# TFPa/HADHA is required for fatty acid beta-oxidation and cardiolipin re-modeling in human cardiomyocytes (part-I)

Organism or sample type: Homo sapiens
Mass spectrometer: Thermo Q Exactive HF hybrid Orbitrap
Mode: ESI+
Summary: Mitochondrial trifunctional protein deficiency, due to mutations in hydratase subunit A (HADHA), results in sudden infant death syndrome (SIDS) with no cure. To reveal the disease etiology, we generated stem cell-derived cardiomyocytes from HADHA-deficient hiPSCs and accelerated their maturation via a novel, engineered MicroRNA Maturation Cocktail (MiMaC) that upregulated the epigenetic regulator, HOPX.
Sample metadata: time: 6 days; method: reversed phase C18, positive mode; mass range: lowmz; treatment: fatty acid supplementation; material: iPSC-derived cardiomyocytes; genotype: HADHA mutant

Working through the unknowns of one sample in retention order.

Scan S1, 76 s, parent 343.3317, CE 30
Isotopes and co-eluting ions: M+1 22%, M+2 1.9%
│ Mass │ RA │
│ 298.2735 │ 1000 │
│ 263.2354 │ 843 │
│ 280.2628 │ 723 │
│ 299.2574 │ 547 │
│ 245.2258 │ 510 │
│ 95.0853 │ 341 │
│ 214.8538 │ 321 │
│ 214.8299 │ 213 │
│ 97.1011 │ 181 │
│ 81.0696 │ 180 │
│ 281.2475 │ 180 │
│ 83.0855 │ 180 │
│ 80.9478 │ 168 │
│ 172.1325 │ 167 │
Tentative composition C20H43N2O2+. A better scan would help confirm this.
Peaks:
81.0696: C6H9+
83.0855: C6H11+
95.0853: C7H11+
97.1011: C7H13+
172.1325: C9H18NO2+
280.2628: C18H34NO+ (loss of C2H9NO)
298.2735: C18H36NO2+ (loss of C2H7N)

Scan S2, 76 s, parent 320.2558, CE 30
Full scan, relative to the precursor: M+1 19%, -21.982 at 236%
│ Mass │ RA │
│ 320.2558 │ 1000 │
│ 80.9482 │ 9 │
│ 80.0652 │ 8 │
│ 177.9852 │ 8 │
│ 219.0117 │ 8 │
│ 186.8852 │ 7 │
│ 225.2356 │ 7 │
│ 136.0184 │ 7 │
Composition C18H35NNaO2+; not identified further. This ion alone may not settle the call.

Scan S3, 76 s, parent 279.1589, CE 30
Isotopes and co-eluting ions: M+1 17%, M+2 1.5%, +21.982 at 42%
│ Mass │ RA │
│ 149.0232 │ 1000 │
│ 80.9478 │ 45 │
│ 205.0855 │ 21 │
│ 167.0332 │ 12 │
Ion C16H23O4+, likely [M+H]+ of C16H22O4; structure open. Likely class: Benzene and substituted derivatives.
Possible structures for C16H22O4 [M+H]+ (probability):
Dibutyl phthalate, CCCCOC(=O)c1ccccc1C(=O)OCCCC 0.38
not listed 0.62
Peaks:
149.0232: C8H5O3+

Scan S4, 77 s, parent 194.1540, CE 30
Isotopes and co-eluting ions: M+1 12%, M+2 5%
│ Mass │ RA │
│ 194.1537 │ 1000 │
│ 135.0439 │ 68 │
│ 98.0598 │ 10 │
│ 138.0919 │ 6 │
Tentative composition C12H20NO+.

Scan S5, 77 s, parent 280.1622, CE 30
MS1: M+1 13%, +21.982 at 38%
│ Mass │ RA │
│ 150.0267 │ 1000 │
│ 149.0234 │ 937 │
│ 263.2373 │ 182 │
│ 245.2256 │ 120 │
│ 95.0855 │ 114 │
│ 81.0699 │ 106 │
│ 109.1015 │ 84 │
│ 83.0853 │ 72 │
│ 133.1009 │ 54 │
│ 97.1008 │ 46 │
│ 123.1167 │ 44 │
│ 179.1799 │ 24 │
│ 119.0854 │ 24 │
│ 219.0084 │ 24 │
Composition C16H23O4+; not identified further. The selected precursor is its M+1 isotope peak.

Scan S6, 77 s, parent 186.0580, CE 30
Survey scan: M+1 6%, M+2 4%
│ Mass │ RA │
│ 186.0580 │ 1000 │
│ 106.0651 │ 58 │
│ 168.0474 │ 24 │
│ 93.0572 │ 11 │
Tentative composition C8H12NO2S+. This spectrum alone may not be enough to confirm it.
Peaks:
93.0572: C6H7N+•
106.0651: C7H8N+ (loss of CH4O2S)
168.0474: C8H10NOS+ (loss of H2O)
186.0580: C8H12NO2S+ (precursor)

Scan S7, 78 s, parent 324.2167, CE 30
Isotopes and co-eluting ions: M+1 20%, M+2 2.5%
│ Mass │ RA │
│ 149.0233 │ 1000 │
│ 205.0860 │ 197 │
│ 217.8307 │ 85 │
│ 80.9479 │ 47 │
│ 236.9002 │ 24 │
Ion C18H30NO4+, likely [M+NH4]+ of C18H26O4; structure open. Likely class: Benzene and substituted derivatives.
Possible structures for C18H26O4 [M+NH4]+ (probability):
1-O-butyl 2-O-hexyl benzene-1,2-dicarboxylate, CCCCCCOC(=O)c1ccccc1C(=O)OCCCC 0.12
not listed 0.88
Peaks:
149.0233: C8H5O3+

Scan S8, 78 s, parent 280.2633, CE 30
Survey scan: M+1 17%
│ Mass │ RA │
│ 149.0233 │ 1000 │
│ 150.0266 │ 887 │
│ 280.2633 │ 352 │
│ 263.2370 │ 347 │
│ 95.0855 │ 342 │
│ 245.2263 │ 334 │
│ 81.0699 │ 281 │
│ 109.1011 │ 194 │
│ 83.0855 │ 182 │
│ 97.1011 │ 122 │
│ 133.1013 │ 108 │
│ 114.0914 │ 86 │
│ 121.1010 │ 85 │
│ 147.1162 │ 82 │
Tentative composition C18H34NO+.
Peaks:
81.0699: C6H9+
83.0855: C6H11+
95.0855: C7H11+
97.1011: C7H13+
109.1011: C8H13+
114.0914: C6H12NO+
121.1010: C9H13+
133.1013: C10H13+
147.1162: C11H15+
245.2263: C18H29+ (loss of H2O + NH3)
263.2370: C18H31O+ (loss of NH3)
280.2633: C18H34NO+ (precursor)

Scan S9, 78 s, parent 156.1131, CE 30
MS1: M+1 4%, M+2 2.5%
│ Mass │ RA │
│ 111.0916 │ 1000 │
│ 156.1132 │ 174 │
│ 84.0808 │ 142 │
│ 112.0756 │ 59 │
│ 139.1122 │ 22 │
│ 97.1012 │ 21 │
Ion C7H14N3O+, likely [M+H]+ of C7H13N3O; structure open. Likely class: Carboxylic acids and derivatives.
Peaks:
84.0808: C5H10N+ (loss of C2H4N2O)
111.0916: C6H11N2+ (loss of CH3NO)
112.0756: C6H10NO+ (loss of CH4N2)
156.1132: C7H14N3O+ (precursor)

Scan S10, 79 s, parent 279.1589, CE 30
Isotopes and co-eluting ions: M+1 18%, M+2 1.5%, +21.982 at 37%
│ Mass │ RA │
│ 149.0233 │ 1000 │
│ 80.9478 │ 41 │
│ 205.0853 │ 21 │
[M+H]+ of C16H22O4; a weak lead is Dibutyl phthalate, CCCCOC(=O)c1ccccc1C(=O)OCCCC or something close to it. Likely class: Benzene and substituted derivatives.
Possible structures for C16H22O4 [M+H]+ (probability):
Dibutyl phthalate, CCCCOC(=O)c1ccccc1C(=O)OCCCC 0.38
Diisobutyl phthalate, CC(C)COC(=O)c1ccccc1C(=O)OCC(C)C 0.04
Octyl hydrogen phthalate, CCCCCCCCOC(=O)c1ccccc1C(=O)O 0.03
not listed 0.55
Peaks:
149.0233: C8H5O3+

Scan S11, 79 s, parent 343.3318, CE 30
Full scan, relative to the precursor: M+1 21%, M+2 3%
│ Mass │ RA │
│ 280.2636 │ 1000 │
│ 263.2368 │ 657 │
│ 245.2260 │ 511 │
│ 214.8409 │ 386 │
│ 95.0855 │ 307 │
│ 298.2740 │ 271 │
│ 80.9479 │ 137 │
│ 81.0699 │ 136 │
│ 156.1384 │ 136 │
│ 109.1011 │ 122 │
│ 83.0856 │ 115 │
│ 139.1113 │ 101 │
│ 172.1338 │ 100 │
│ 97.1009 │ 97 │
Tentative composition C20H43N2O2+. A better scan would help confirm this.
Peaks:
81.0699: C6H9+
83.0856: C6H11+
95.0855: C7H11+
97.1009: C7H13+
109.1011: C8H13+
139.1113: C9H15O+
156.1384: C9H18NO+
172.1338: C9H18NO2+
280.2636: C18H34NO+ (loss of C2H9NO)
298.2740: C18H36NO2+ (loss of C2H7N)

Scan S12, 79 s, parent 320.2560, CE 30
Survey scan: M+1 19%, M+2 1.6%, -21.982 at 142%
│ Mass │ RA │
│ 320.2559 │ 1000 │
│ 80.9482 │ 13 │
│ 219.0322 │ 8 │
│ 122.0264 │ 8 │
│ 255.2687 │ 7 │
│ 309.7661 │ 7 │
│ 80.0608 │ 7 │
Composition C18H35NNaO2+; not identified further. This ion alone may not settle the call.

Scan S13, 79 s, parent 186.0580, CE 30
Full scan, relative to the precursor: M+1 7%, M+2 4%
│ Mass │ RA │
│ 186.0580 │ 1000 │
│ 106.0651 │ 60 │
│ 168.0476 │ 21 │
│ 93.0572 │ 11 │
Tentative composition C8H12NO2S+. This spectrum alone may not be enough to confirm it.
Peaks:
93.0572: C6H7N+•
106.0651: C7H8N+ (loss of CH4O2S)
168.0476: C8H10NOS+ (loss of H2O)
186.0580: C8H12NO2S+ (precursor)

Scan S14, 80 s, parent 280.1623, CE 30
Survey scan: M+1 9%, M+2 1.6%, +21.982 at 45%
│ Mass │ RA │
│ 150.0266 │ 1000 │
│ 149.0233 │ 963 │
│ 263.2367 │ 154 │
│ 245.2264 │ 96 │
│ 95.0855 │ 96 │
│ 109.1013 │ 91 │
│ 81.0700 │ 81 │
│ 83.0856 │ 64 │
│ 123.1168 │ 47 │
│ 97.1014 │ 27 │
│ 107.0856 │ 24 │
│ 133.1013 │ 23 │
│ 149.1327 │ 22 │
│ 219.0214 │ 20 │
Composition C16H23O4+; not identified further. The selected precursor is its M+1 isotope peak.

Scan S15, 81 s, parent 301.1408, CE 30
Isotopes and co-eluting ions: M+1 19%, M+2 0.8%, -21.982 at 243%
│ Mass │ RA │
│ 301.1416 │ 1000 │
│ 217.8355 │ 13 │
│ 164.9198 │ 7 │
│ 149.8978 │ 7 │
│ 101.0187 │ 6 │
Composition C16H22NaO4+; not identified further. This ion alone may not settle the call.

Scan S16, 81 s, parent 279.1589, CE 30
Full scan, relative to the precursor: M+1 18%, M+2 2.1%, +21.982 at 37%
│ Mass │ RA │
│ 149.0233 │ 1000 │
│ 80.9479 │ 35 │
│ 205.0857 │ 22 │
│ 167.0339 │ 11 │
Ion C16H23O4+, likely [M+H]+ of C16H22O4; structure open. Likely class: Benzene and substituted derivatives.
Possible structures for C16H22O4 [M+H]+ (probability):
Dibutyl phthalate, CCCCOC(=O)c1ccccc1C(=O)OCCCC 0.38
not listed 0.62
Peaks:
149.0233: C8H5O3+

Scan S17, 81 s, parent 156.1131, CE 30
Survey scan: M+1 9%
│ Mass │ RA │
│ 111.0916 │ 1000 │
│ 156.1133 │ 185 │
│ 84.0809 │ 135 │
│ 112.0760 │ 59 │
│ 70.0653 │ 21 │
Ion C7H14N3O+, likely [M+H]+ of C7H13N3O; structure open. Likely class: Carboxylic acids and derivatives.
Peaks:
84.0809: C5H10N+ (loss of C2H4N2O)
111.0916: C6H11N2+ (loss of CH3NO)
112.0760: C6H10NO+ (loss of CH4N2)
156.1133: C7H14N3O+ (precursor)

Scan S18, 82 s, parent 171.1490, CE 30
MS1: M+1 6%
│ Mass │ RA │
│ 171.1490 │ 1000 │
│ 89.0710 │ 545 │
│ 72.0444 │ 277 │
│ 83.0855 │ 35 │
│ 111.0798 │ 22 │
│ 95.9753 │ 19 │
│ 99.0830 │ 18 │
Ion C9H19N2O+, likely [M+H]+ of C9H18N2O; structure open.
Possible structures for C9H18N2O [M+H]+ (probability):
3-Cyclohexyl-1,1-dimethylurea, CN(C)C(=O)NC1CCCCC1 0.23
not listed 0.77
Peaks:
72.0444: C3H6NO+ (loss of C6H13N)
83.0855: C6H11+ (loss of C3H8N2O)
89.0710: C3H9N2O+ (loss of C6H10)
171.1490: C9H19N2O+ (precursor)

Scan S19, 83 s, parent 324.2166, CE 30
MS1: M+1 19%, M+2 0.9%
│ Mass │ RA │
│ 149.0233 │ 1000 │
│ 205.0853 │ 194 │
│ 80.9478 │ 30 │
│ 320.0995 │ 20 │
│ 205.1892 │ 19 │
Ion C18H30NO4+, likely [M+NH4]+ of C18H26O4; structure open. Likely class: Benzene and substituted derivatives.
Possible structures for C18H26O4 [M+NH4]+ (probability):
1-O-butyl 2-O-hexyl benzene-1,2-dicarboxylate, CCCCCCOC(=O)c1ccccc1C(=O)OCCCC 0.12
not listed 0.88
Peaks:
149.0233: C8H5O3+

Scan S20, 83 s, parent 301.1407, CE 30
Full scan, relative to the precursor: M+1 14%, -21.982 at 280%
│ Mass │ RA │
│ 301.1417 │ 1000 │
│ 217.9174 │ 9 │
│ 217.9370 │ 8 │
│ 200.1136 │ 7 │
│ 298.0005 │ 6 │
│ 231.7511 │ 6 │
Composition C16H22NaO4+; not identified further. This ion alone may not settle the call.

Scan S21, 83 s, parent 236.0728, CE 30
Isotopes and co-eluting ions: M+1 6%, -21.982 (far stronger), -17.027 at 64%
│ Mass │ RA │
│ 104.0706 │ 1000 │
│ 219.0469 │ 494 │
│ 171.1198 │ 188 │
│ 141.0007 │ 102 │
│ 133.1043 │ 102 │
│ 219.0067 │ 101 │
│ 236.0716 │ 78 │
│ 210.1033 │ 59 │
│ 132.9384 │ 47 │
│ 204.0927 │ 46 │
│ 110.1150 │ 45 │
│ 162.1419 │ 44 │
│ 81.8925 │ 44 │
Precursor loses NH3 to 219.0469. Fragments with one fitting formula: 104.0706 C4H10NO2+.

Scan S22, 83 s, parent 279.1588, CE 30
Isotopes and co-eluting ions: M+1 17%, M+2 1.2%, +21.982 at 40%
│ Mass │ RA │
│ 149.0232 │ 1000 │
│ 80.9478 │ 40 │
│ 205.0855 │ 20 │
Ion C16H23O4+, likely [M+H]+ of C16H22O4; structure open. Likely class: Benzene and substituted derivatives.
Possible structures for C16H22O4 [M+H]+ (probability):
Dibutyl phthalate, CCCCOC(=O)c1ccccc1C(=O)OCCCC 0.38
Diisobutyl phthalate, CC(C)COC(=O)c1ccccc1C(=O)OCC(C)C 0.04
Octyl hydrogen phthalate, CCCCCCCCOC(=O)c1ccccc1C(=O)O 0.04
not listed 0.54
Peaks:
149.0232: C8H5O3+

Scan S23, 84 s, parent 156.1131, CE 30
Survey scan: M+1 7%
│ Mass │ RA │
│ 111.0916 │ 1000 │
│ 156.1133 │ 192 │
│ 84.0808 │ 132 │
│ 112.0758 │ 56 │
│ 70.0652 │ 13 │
Ion C7H14N3O+, likely [M+H]+ of C7H13N3O; structure open. Likely class: Carboxylic acids and derivatives.
Peaks:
84.0808: C5H10N+ (loss of C2H4N2O)
111.0916: C6H11N2+ (loss of CH3NO)
112.0758: C6H10NO+ (loss of CH4N2)
156.1133: C7H14N3O+ (precursor)

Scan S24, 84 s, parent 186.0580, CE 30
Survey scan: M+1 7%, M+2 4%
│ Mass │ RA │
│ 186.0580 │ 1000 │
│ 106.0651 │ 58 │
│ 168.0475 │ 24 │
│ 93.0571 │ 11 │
Tentative composition C8H12NO2S+. This spectrum alone may not be enough to confirm it.
Peaks:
93.0571: C6H7N+•
106.0651: C7H8N+ (loss of CH4O2S)
168.0475: C8H10NOS+ (loss of H2O)
186.0580: C8H12NO2S+ (precursor)

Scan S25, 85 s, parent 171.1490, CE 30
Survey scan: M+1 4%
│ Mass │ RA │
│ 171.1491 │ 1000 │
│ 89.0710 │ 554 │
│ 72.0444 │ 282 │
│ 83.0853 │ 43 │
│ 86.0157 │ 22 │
Ion C9H19N2O+, likely [M+H]+ of C9H18N2O; structure open.
Possible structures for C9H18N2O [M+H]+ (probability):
3-Cyclohexyl-1,1-dimethylurea, CN(C)C(=O)NC1CCCCC1 0.23
not listed 0.77
Peaks:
72.0444: C3H6NO+ (loss of C6H13N)
83.0853: C6H11+ (loss of C3H8N2O)
89.0710: C3H9N2O+ (loss of C6H10)
171.1491: C9H19N2O+ (precursor)

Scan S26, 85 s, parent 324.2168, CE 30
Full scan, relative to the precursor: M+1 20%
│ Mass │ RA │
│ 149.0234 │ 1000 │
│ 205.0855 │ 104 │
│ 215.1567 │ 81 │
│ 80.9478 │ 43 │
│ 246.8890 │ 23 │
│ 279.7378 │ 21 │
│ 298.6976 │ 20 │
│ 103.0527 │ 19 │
Ion C18H30NO4+, likely [M+NH4]+ of C18H26O4; structure open. Likely class: Benzene and substituted derivatives.
Possible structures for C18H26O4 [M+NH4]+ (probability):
1-O-butyl 2-O-hexyl benzene-1,2-dicarboxylate, CCCCCCOC(=O)c1ccccc1C(=O)OCCCC 0.12
not listed 0.88
Peaks:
149.0234: C8H5O3+

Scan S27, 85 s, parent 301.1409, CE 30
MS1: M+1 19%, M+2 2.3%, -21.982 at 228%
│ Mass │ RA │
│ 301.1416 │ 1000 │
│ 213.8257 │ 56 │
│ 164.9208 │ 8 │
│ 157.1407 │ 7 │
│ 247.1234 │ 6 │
Composition C16H22NaO4+; not identified further. This ion alone may not settle the call.

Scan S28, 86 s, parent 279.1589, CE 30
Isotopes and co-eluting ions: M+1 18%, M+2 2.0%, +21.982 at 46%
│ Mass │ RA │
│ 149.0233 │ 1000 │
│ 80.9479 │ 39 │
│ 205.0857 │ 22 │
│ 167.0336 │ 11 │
Ion C16H23O4+, likely [M+H]+ of C16H22O4; structure open. Likely class: Benzene and substituted derivatives.
Possible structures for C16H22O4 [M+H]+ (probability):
Dibutyl phthalate, CCCCOC(=O)c1ccccc1C(=O)OCCCC 0.38
Octyl hydrogen phthalate, CCCCCCCCOC(=O)c1ccccc1C(=O)O 0.03
not listed 0.59
Peaks:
149.0233: C8H5O3+

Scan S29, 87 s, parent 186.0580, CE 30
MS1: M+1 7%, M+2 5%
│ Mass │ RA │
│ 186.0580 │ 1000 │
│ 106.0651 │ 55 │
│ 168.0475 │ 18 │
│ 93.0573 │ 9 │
Tentative composition C8H12NO2S+. This spectrum alone may not be enough to confirm it.
Peaks:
93.0573: C6H7N+•
106.0651: C7H8N+ (loss of CH4O2S)
168.0475: C8H10NOS+ (loss of H2O)
186.0580: C8H12NO2S+ (precursor)
